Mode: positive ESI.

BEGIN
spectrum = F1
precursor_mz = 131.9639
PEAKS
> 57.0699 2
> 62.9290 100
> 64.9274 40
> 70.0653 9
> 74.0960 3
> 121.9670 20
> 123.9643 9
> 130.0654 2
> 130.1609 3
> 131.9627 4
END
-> Likely inorganic or metal-containing ion. tR 3301 s.

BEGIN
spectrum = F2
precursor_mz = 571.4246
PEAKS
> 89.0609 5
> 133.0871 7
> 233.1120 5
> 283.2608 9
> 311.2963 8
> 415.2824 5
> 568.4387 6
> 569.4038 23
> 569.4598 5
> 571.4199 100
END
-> Fragments with one fitting formula: 133.0871 C6H13O3+, 89.0609 C4H9O2+. Often a marker: 133.0871 (polyethylene glycol unit), 89.0609 (polyethylene glycol unit); isomers are possible. No formula scored well. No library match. tR 3297 s.

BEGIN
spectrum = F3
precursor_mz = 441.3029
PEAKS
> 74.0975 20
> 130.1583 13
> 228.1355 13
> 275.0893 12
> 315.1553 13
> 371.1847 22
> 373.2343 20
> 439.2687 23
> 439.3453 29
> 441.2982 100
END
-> Fragments with one fitting formula: 130.1583 C8H20N+, 74.0975 C4H12N+. No formula scored well. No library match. tR 3297 s.

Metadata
Mass spectrometer: maXis
Study design: Paired omics dataset of Pseudomonas, Streptomyces and Nocardia strains grown in different media, with medium controls and blanks. Metabolites were profiled by LC-MS for molecular networking.
Run details: run type: blank
Data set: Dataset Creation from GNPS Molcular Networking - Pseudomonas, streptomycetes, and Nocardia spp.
